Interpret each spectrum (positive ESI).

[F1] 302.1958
strong (>30%): 202.107 [C9H16NO4+ (C6H12O lost)] 302.196 [C15H28NO5+ precursor]
medium (5-30%): 85.065 [C5H9O+] 145.050 [C6H9O4+ (*CCOC(=O)CCC(=O)O)] 162.076 [C6H12NO4+ (C9H16O lost)] 203.111
weak (<5%): 84.081 [C5H10N+ tetrahydropyridinium (piperidine type)] 123.117 [C9H15+ (C6H13NO5 lost)]
Call: Likely CC1(C)CC(O)CC(C)(C)N1CCOC(=O)CCC(=O)O (C15H27NO5, [M+H]+). RT 36 s.
Chance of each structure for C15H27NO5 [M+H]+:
CC1(C)CC(O)CC(C)(C)N1CCOC(=O)CCC(=O)O 0.73
not listed 0.27

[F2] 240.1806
strong (>30%): 89.060 [C4H9O2+ (C6H17NO3 lost)] 195.123 [C8H19O5+ (C2H7N lost)]
medium (5-30%): 107.070 [C4H11O3+ (*OCCOCCO)] 133.086 151.097 [C6H15O4+ (*OCCOCCOCCO)] 177.112 [C8H17O4+ (C2H9NO lost)] 196.126
Call: Likely 3,6,9,12-Tetraoxatetradecan-1-ol, CCOCCOCCOCCOCCO (C10H22O5, [M+NH4]+). Likely class: Organooxygen compounds. RT 38 s.
Chance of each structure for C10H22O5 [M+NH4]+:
3,6,9,12-Tetraoxatetradecan-1-ol, CCOCCOCCOCCOCCO 0.73
not listed 0.27

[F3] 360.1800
strong (>30%): 85.029 [C4H5O2+] 157.084 163.075 [C10H11O2+ (C10H15NO3 lost)]
medium (5-30%): 105.034 [C7H5O+] 140.069 145.050 [C6H9O4+] 149.060 [C9H9O2+] 164.024 181.049 [C9H9O4+ (C11H17NO lost)] 203.053
Call: Composition C20H26NO5+; not identified further. This scan alone may not settle the call. RT 38 s.

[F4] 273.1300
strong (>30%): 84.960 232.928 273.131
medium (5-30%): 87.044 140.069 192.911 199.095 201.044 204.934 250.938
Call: Fragments with one fitting formula: 87.044 C4H7O2+. RT 39 s.

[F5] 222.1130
strong (>30%): 119.049 [C8H7O+ (C4H9NO2 lost)] 178.123 [C11H16NO+ (CO2 lost)] 222.113 [C12H16NO3+ precursor]
medium (5-30%): 58.066 [C3H8N+ (C9H8O3 lost)] 73.029 [C3H5O2+ (C9H11NO lost)] 89.060 90.977 135.044 [C8H7O2+ (C4H9NO lost)] 149.023 [C8H5O3+ (C4H11N lost)] 163.039 [C9H7O3+ (C3H9N lost)]
Call: Ion formula probably C12H16NO3+. RT 40 s.

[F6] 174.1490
strong (>30%): 74.060 [C3H8NO+ (C6H12O lost)] 174.149 [C9H20NO2+ precursor]
medium (5-30%): 71.050 [C4H7O+ (C5H13NO lost)] 87.044 [C4H7O2+ (C5H13N lost)] 97.065 [C6H9O+ (C3H11NO lost)] 99.044 118.086 [C5H12NO2+ (C4H8 lost)] 150.014 155.107 157.050
Call: Tentatively CC1(C)CC(O)CC(C)(C)N1O (C9H19NO2, [M+H]+). RT 40 s.
Chance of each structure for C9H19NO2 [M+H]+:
CC1(C)CC(O)CC(C)(C)N1O 0.55
3,3,7,7-tetramethyloxazepan-5-ol, CC1(C)CC(O)CC(C)(C)ON1 0.03
not listed 0.42

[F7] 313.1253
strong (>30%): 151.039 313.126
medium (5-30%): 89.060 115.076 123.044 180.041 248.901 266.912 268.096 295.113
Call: Fragments with one fitting formula: 89.060 C4H9O2+. RT 41 s.

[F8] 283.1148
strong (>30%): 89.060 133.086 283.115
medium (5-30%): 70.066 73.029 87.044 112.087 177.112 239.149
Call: Fragments with one fitting formula: 89.060 C4H9O2+, 87.044 C4H7O2+, 73.029 C3H5O2+, 70.066 C4H8N+. RT 41 s.

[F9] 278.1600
strong (>30%): 123.044 [C7H7O2+ (C5H17NO4 lost)] 149.023 [C8H5O3+ (C4H19NO3 lost)]
medium (5-30%): 57.070 [C4H9+] 213.923
weak (<5%): 83.049 [C5H7O+ (C7H17NO5 lost)] 87.044 [C4H7O2+ (C8H17NO4 lost)] 95.049 [C6H7O+ (C6H17NO5 lost)] 207.102 [C12H15O3+ (H9NO3 lost)] 219.054 235.171
Call: Ion formula probably C12H24NO6+. This scan alone may not settle the call. RT 41 s.

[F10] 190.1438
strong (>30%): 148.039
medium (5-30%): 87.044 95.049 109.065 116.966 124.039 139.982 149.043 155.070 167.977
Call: Likely formula C9H16O3 ([M+NH4]+, ion C9H20NO3+). Some main peaks are unassigned, so the spectrum may be mixed. RT 42 s.

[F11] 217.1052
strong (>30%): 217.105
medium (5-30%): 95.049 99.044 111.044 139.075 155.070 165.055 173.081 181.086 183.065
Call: Ion formula probably C9H14N4NaO+. This scan alone may not settle the call. RT 42 s.

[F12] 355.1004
strong (>30%): 73.029 [C3H5O2+] 89.060 [C4H9O2+] 140.068 355.101 [C14H20NaO9+ precursor]
medium (5-30%): 133.086 [C6H13O3+] 157.084 [C6H14NaO3+ (C8H6O6 lost)] 161.097 [C11H13O+ (C3H7NaO8 lost)] 192.039 [C8H9NaO4+•] 193.047 [C8H10NaO4+ (C6H10O5 lost)] 211.093 [C9H16NaO4+ (C5H4O5 lost)]
Call: Composition C14H20NaO9+; not identified further. Likely class: Organooxygen compounds. This scan alone may not settle the call. RT 43 s.

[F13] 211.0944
strong (>30%): 211.094 [C9H16NaO4+ precursor]
medium (5-30%): 87.044 [C4H7O2+ (C5H9NaO2 lost)] 89.060 [C4H9O2+ (C5H7NaO2 lost)] 105.034 [C7H5O+ (C2H11NaO3 lost)] 149.060 167.070 175.097 [C8H15O4+ (CHNa lost)] 192.102 193.085 [C9H14NaO3+ (H2O lost)] 195.123
Call: Ion formula probably C9H16NaO4+. This ion alone may not settle the call. RT 43 s.

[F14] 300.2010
strong (>30%): 87.044 [C4H7O2+] 89.060 [C4H9O2+ (*CCOCCO)] 133.086 [C6H13O3+ (*CCOCCOCCO)] 283.175 [C12H27O7+ (NH3 lost)]
medium (5-30%): 131.070 [C6H11O3+ (C6H19NO4 lost)] 157.084 167.070 177.113 219.123 [C10H19O5+ (C2H11NO2 lost)] 237.133 [C10H21O6+ (*OCCOCCOCCOCCOCCO)]
Call: Likely Hexaethylene glycol, OCCOCCOCCOCCOCCOCCO (C12H26O7, [M+NH4]+). RT 44 s.
Chance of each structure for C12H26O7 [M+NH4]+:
Hexaethylene glycol, OCCOCCOCCOCCOCCOCCO 0.85
not listed 0.15

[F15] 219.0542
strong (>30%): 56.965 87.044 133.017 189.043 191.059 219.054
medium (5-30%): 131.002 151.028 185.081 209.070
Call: Probably not a sample metabolite as such: calcium adduct ion, CaC7H15O5+. This scan alone may not settle the call. RT 44 s.

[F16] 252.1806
strong (>30%): 101.060 [C5H9O2+ (C6H17NO3 lost)] 104.107
medium (5-30%): 70.066 83.049 [C5H7O+ (C6H19NO4 lost)] 87.044 [C4H7O2+ (C7H19NO3 lost)] 123.044 [C7H7O2+ (C4H19NO3 lost)] 161.060 171.101 [C9H15O3+ (C2H11NO2 lost)] 189.112 [C9H17O4+ (C2H9NO lost)] 207.065
Call: Ion formula probably C11H26NO5+. RT 44 s.

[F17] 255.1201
strong (>30%): 87.044 [C4H7O2+ (C7H13NaO3 lost)] 89.060 [C4H9O2+ (C7H11NaO3 lost)] 239.149 255.120 [C11H20NaO5+ precursor]
medium (5-30%): 84.960 131.070 [C6H11O3+ (C5H9NaO2 lost)] 133.086 [C6H13O3+ (C5H7NaO2 lost)] 137.060 [C8H9O2+ (C3H11NaO3 lost)] 151.076 [C9H11O2+ (C2H9NaO3 lost)] 181.086 [C10H13O3+ (CH7NaO2 lost)]
Call: Likely formula C11H20O5 ([M+Na]+, ion C11H20NaO5+). This scan alone may not settle the call. RT 44 s.

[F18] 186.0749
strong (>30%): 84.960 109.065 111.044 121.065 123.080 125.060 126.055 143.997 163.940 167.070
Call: Ion formula probably C8H12NO4+. This scan alone may not settle the call. RT 44 s.

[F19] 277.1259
strong (>30%): 259.115 [C10H20NaO6+ (H2O lost)] 277.126 [C10H22NaO7+ precursor]
medium (5-30%): 95.049 [C6H7O+ (C4H15NaO6 lost)] 123.044 [C7H7O2+ (C3H15NaO5 lost)] 201.076 219.054 225.113 243.086 260.117
weak (<5%): 247.026
Call: Likely formula C10H22O7 ([M+Na]+, ion C10H22NaO7+). This scan alone may not settle the call. RT 46 s.

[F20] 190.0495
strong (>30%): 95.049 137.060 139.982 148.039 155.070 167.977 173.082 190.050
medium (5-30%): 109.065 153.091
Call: Likely formula C10H7NO3 ([M+H]+, ion C10H8NO3+). Some main peaks are unassigned, so the spectrum may be mixed. RT 47 s.

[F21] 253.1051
strong (>30%): 87.044 [C4H7O2+ (C7H11NaO3 lost)] 253.105 [C11H18NaO5+ precursor]
medium (5-30%): 104.107 131.070 [C6H11O3+ (C5H7NaO2 lost)] 207.066 219.123 231.032 235.060
weak (<5%): 162.092 213.021
Call: Ion formula probably C11H18NaO5+. This ion alone may not settle the call. RT 47 s.

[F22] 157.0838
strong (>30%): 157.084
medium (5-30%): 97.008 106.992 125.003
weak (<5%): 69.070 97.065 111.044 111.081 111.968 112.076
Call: Ion formula probably C6H14NaO3+. RT 47 s.

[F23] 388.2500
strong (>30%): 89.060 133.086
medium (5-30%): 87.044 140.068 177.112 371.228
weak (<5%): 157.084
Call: Fragments with one fitting formula: 89.060 C4H9O2+, 87.044 C4H7O2+. RT 47 s.

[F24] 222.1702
strong (>30%): 141.091 [C8H13O2+ (C2H11NO2 lost)]
medium (5-30%): 58.066 97.065 [C6H9O+ (C4H15NO3 lost)] 119.049 142.095 159.102 [C8H15O3+ (C2H9NO lost)] 177.112 [C8H17O4+ (C2H7N lost)] 178.123 186.084 203.065
Call: Likely formula C10H20O4 ([M+NH4]+, ion C10H24NO4+). RT 48 s.

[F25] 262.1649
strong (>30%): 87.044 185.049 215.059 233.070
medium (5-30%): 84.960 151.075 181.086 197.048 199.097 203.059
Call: Composition C12H24NO5+; not identified further. This scan alone may not settle the call. Some main peaks are unassigned, so the spectrum may be mixed. RT 48 s.

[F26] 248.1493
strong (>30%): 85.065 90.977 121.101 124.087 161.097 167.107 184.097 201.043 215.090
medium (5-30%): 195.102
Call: Composition C11H22NO5+; not identified further. This scan alone may not settle the call. RT 48 s.

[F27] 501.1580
strong (>30%): 501.158 [C20H30NaO13+ precursor]
medium (5-30%): 206.055 [C9H11NaO4+•] 207.061 317.084 [C11H18NaO9+ (C9H12O4 lost)]
weak (<5%): 96.862 101.949 140.068
Call: [M+Na]+ of C20H30O13; a weak lead is COc1cc(OC)c(OC2OC(COC3OCC(O)(CO)C3O)C(O)C(O)C2O)c(OC)c1 or something close to it. Likely class: Organooxygen compounds. RT 49 s.

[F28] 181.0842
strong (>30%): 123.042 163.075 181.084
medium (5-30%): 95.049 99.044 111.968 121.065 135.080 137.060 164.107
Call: Not annotated. RT 49 s.

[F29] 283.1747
strong (>30%): 89.060 [C4H9O2+ (*CCOCCO)] 133.086 [C6H13O3+ (*CCOCCOCCO)] 239.149 [C10H23O6+ (C2H4O lost)]
medium (5-30%): 73.029 [C3H5O2+] 84.960 87.044 [C4H7O2+ (C8H20O5 lost)] 157.018 175.028 265.036 283.175 [C12H27O7+ precursor]
Call: Likely Hexaethylene glycol, OCCOCCOCCOCCOCCOCCO (C12H26O7, [M+H]+). Likely class: Organooxygen compounds. This scan alone may not settle the call. RT 49 s.
Chance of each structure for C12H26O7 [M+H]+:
Hexaethylene glycol, OCCOCCOCCOCCOCCOCCO 0.83
not listed 0.17

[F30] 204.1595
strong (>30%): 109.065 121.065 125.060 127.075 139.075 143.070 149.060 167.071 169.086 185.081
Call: Ion formula probably C10H22NO3+. This scan alone may not settle the call. RT 50 s.

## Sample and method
Mass spectrometer: Q Exactive
Run type: medium control
Extract: ethanol-water (9:1)
Method: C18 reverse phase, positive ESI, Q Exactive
